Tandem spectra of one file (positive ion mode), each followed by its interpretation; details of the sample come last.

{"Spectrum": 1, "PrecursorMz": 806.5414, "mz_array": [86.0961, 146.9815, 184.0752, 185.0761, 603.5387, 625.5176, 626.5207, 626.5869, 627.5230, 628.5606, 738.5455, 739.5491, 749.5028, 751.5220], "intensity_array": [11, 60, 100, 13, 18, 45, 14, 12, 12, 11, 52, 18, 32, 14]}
By mass alone: 86.0961 C5H12N+. It comes off at 10.7 min.

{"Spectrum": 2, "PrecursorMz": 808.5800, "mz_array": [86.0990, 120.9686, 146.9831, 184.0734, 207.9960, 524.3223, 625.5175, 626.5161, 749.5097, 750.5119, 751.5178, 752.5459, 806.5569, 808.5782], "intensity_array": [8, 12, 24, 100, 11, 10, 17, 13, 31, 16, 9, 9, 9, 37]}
Likely the lipid PC 38:5 (C46H82NO8P, [M+H]+). It comes off at 10.5 min.
Annotated peaks: 808.5782: C46H83NO8P+ (precursor) | 749.5097: C43H74O8P+ (loss of C3H9N) | 146.9831: C4H4O4P+ | 120.9686: C2H2O4P+

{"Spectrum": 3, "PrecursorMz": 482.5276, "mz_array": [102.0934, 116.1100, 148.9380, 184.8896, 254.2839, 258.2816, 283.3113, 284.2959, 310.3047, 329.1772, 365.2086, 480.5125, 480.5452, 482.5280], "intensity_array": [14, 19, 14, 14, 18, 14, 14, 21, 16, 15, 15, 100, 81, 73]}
Composition C32H68NO+; not identified further. This scan alone may not settle the call. It comes off at 10.7 min.

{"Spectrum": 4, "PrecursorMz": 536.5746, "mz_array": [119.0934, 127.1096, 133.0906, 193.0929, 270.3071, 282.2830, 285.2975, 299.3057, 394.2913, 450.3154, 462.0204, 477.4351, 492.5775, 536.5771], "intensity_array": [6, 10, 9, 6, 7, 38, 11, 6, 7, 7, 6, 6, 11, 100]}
Tentative composition C36H74NO+. This scan alone may not settle the call. It comes off at 9.3 min.

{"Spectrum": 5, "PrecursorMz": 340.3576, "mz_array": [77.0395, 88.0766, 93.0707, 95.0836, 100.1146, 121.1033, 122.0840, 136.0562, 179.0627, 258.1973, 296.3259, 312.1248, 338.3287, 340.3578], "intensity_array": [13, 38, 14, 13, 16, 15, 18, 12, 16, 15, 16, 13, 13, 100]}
By mass alone: 93.0707 C7H9+, 88.0766 C4H10NO+, 77.0395 C6H5+. It comes off at 10.1 min.

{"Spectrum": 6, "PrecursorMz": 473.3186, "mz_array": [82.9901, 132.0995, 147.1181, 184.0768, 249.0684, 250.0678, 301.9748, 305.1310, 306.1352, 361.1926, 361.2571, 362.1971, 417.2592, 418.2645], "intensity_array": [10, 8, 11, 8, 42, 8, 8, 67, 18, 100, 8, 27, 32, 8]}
C29H46O3P+; most likely C29H45O3P as [M+H]+. No structure assigned. Likely class: Benzene and substituted derivatives. It comes off at 9.8 min.
Annotated peaks: 361.1926: C21H30O3P+ (loss of C8H16) | 305.1310: C17H22O3P+ (loss of C12H24) | 82.9901: H4O3P+
Chance of each structure for C29H45O3P [M+H]+: CC(C)(C)c1ccc(OP(C)(=O)Oc2ccc(C(C)(C)C)cc2C(C)(C)C)c(C(C)(C)C)c1, p=25% | bis(2,4-ditert-butylphenyl) methyl phosphite, COP(Oc1ccc(C(C)(C)C)cc1C(C)(C)C)Oc1ccc(C(C)(C)C)cc1C(C)(C)C, p=14% | Cc1cc(C(C)(C)C)c(OP(O)Oc2ccc(C(C)(C)C)cc2C(C)(C)C)c(C(C)(C)C)c1, p=11% | not listed, p=50%

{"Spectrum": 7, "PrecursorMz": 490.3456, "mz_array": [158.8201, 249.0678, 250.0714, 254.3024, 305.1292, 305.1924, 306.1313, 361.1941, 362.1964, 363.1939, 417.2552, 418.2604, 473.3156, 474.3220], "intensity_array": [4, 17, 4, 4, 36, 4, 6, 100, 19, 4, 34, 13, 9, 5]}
Tentative composition C31H44N3O2+. This scan alone may not settle the call. It comes off at 9.8 min.

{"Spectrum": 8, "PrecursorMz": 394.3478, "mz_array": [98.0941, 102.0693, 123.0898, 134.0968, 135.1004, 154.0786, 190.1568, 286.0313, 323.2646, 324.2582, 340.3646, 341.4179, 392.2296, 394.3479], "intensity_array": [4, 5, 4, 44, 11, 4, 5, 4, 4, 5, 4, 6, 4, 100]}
C28H44N+; most likely C28H43N as [M+H]+. No structure assigned. This scan alone may not settle the call. It comes off at 10.6 min.
Annotated peaks: 394.3479: C28H44N+ (precursor) | 190.1568: C13H20N+ | 134.0968: C9H12N+
Chance of each structure for C28H43N [M+H]+: DODPA, CC(C)(C)CC(C)(C)c1ccc(Nc2ccc(C(C)(C)CC(C)(C)C)cc2)cc1, p=30% | CCC(C)CC(C)(C)c1ccc(Nc2ccc(C(C)(C)CC(C)(C)C)cc2)cc1, p=4% | not listed, p=66%

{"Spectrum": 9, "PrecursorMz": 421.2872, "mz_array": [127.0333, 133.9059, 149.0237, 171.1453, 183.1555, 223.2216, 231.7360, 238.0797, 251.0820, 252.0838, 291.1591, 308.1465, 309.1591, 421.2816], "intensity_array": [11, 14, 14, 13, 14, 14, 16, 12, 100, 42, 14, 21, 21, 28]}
Tentative composition C27H37N2O2+. This scan alone may not settle the call. Much of the strong signal is not assigned to this ion. It comes off at 10.3 min.

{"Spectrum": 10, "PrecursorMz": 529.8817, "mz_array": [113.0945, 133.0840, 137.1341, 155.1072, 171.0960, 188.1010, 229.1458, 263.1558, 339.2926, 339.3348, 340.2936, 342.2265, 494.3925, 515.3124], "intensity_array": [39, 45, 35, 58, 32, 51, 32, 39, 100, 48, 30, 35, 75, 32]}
By mass alone: 155.1072 C9H15O2+. It comes off at 9.7 min.

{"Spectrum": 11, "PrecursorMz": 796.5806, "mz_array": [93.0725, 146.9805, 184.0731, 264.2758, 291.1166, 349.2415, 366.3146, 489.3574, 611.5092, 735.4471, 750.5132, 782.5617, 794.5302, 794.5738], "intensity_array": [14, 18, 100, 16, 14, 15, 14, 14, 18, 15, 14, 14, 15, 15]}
Tentative composition C45H83NO8P+. It comes off at 10.3 min.
Annotated peaks: 782.5617: C44H81NO8P+ (loss of CH2) | 489.3574: C30H49O5+ | 291.1166: C23H15+

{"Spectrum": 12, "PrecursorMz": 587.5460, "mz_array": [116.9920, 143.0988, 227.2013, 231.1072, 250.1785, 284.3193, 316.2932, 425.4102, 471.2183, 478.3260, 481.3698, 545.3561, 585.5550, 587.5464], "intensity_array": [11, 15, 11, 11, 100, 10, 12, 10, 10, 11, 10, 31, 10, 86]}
Composition C36H72N2NaO2+; not identified further. This ion alone may not settle the call. It comes off at 10.3 min.

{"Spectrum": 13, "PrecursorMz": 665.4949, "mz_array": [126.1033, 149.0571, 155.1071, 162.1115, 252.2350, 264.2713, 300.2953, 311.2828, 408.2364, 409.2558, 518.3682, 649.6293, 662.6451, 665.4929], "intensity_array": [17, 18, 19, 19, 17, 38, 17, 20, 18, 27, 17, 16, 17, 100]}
Tentative composition C35H71NO8P+. The selected precursor is its M+1 isotope peak. It comes off at 9.4 min.

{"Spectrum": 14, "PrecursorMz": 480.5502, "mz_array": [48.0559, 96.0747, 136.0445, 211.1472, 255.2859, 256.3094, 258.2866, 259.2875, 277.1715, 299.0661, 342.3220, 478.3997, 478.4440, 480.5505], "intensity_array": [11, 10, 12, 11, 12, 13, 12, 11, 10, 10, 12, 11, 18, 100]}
Tentative composition C33H70N+. This scan alone may not settle the call. Much of the strong signal is not assigned to this ion. It comes off at 9.9 min.

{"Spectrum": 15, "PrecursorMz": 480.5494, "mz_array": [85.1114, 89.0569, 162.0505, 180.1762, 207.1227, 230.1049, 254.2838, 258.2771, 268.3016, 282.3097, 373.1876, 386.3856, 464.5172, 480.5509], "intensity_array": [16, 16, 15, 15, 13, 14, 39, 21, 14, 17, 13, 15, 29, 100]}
Tentative composition C33H70N+. Much of the strong signal is not assigned to this ion. It comes off at 10.4 min.

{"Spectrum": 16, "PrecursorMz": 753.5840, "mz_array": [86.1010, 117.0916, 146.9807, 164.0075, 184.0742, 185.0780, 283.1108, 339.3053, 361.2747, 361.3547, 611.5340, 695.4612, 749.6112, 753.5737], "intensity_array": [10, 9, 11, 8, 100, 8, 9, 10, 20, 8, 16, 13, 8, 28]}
Tentative composition C41H83N2NaO6P+. This ion alone may not settle the call. It comes off at 9.5 min.
Annotated peaks: 339.3053: C25H39+ | 164.0075: C2H8NNaO4P+ | 117.0916: C6H13O2+

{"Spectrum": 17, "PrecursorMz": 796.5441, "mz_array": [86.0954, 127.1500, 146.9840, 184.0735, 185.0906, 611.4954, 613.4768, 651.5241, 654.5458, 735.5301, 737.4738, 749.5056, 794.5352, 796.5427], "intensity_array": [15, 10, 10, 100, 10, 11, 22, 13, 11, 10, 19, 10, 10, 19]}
Tentative composition C44H79NO9P+. It comes off at 10.0 min.
Annotated peaks: 749.5056: C43H74O8P+ (loss of CH5NO) | 737.4738: C41H70O9P+ (loss of C3H9N) | 735.5301: C43H76O7P+ (loss of CH3NO2) | 146.9840: C4H4O4P+ | 86.0954: C5H12N+

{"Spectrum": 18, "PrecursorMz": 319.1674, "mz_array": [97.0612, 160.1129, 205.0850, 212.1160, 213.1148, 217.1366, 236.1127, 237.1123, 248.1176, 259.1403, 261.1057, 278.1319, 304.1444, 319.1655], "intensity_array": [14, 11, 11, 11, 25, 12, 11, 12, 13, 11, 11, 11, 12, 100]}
Tentative composition C20H24NaO2+. This ion alone may not settle the call. It comes off at 10.7 min.

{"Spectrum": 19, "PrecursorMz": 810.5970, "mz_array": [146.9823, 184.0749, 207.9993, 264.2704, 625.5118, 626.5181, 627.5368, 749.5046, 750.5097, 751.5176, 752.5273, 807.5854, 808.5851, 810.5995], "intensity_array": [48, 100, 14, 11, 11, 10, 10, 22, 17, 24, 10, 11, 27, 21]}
Likely the lipid PC 38:4 (C46H84NO8P, [M+H]+). It comes off at 11.0 min.
Annotated peaks: 810.5995: C46H85NO8P+ (precursor) | 627.5368: C41H71O4+ (loss of C5H14NO4P) | 207.9993: C5H7NO6P+ | 146.9823: C4H4O4P+

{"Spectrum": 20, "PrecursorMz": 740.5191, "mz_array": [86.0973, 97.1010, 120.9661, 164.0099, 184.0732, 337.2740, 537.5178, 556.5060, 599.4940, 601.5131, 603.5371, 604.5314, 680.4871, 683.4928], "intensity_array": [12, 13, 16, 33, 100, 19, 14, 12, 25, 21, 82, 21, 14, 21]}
Tentative composition C41H75NO8P+. Likely class: Glycerophospholipids. It comes off at 9.3 min.
Annotated peaks: 683.4928: C39H72O7P+ (loss of C2H3NO) | 604.5314: C38H70NO4+ (loss of C3H5O4P) | 603.5371: C39H71O4+ (loss of C2H4NO4P) | 556.5060: C37H66NO2+ (loss of C4H9O6P) | 337.2740: C21H37O3+ | 164.0099: C4H7NO4P+ | 97.1010: C7H13+ | 86.0973: C5H12N+

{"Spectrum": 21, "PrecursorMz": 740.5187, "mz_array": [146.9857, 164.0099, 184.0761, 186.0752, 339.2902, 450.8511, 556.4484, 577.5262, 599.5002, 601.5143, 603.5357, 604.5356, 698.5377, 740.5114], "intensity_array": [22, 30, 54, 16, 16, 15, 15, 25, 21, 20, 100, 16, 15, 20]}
Tentative composition C41H75NO8P+. This scan alone may not settle the call. It comes off at 10.3 min.
Annotated peaks: 740.5114: C41H75NO8P+ (precursor) | 603.5357: C39H71O4+ (loss of C2H4NO4P) | 601.5143: C39H69O4+ (loss of C2H6NO4P) | 599.5002: C39H67O4+ (loss of C2H8NO4P) | 339.2902: C21H39O3+ | 186.0752: C8H12NO4+ | 164.0099: C4H7NO4P+

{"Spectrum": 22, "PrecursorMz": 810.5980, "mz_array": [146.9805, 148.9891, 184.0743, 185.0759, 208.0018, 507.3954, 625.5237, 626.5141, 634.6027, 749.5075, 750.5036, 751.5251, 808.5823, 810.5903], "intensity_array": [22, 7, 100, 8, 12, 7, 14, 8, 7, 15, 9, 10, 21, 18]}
C46H85NO8P+; most likely C46H84NO8P as [M+H]+. No structure assigned. Likely class: Glycerophospholipids. It comes off at 10.4 min.
Annotated peaks: 810.5903: C46H85NO8P+ (precursor) | 751.5251: C43H76O8P+ (loss of C3H9N) | 507.3954: C31H56O3P+

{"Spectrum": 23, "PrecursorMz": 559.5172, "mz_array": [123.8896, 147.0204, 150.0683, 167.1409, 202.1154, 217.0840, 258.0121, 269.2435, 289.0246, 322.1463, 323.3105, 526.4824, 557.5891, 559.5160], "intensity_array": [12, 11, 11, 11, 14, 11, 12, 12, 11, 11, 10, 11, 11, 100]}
Tentative composition C34H68N2NaO2+. This ion alone may not settle the call. It comes off at 11.1 min.

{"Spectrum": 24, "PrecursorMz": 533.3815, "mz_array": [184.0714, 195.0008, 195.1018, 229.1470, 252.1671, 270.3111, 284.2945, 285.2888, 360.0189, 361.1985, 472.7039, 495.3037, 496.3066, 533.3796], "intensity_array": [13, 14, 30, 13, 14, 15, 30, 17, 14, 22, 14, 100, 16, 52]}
No confident match or formula. It comes off at 9.7 min.

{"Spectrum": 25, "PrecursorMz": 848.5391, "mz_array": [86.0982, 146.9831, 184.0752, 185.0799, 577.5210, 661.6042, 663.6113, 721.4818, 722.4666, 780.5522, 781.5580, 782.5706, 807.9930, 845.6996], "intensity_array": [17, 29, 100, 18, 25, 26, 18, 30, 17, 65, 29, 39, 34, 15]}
Not annotated. It comes off at 9.8 min.

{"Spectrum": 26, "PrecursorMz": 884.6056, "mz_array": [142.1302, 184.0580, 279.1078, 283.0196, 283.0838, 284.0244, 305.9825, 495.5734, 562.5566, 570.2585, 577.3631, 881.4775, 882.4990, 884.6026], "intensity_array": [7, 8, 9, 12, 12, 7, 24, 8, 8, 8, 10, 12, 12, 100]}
Likely the lipid Hex2Cer 34:1;O2 (C46H87NO13, [M+Na]+). This ion alone may not settle the call. It comes off at 10.4 min.
Annotated peaks: 884.6026: C46H87NNaO13+ (precursor) | 562.5566: C37H72NO2+ | 284.0244: C7H10NO11+ | 279.1078: C11H19O8+

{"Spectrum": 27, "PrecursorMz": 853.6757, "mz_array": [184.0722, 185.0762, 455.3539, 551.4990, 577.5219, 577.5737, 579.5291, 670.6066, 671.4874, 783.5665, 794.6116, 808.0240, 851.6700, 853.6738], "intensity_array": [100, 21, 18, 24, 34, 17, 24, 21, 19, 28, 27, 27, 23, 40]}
Tentative composition C49H94N2O7P+. This scan alone may not settle the call. It comes off at 9.2 min.

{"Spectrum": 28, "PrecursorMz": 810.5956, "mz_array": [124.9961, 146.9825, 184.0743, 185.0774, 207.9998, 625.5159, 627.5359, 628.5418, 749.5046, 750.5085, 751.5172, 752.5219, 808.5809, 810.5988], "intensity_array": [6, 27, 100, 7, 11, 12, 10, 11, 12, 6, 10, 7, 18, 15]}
C46H85NO8P+; most likely C46H84NO8P as [M+H]+. No structure assigned. Likely class: Glycerophospholipids. It comes off at 9.7 min.
Annotated peaks: 810.5988: C46H85NO8P+ (precursor) | 752.5219: C42H75NO8P+ (loss of C4H10) | 627.5359: C41H71O4+ (loss of C5H14NO4P) | 207.9998: C5H7NO6P+ | 146.9825: C4H4O4P+

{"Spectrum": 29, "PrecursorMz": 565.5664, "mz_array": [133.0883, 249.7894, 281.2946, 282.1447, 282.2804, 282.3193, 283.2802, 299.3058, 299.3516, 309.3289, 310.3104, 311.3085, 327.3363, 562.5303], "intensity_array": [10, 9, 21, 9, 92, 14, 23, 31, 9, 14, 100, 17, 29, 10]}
[M+H]+ of C36H72N2O2; probably N-[2-(hexadecanoylamino)ethyl]octadecanamide, CCCCCCCCCCCCCCCCCC(=O)NCCNC(=O)CCCCCCCCCCCCCCC or a near isomer. Likely class: Fatty Acyls. This scan alone may not settle the call. It comes off at 10.6 min.
Annotated peaks: 327.3363: C20H43N2O+ | 310.3104: C20H40NO+ | 299.3058: C18H39N2O+ | 282.2804: C18H36NO+ | 281.2946: C18H37N2+
Chance of each structure for C36H72N2O2 [M+H]+: N-[2-(hexadecanoylamino)ethyl]octadecanamide, CCCCCCCCCCCCCCCCCC(=O)NCCNC(=O)CCCCCCCCCCCCCCC, p=73% | not listed, p=27%

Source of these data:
Source given for the study: Homo sapiens
Instrument: maXis
Preparation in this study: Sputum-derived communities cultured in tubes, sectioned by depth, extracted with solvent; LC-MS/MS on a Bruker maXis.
Material: sputum culture section
Project: 3D WinCF Tubes
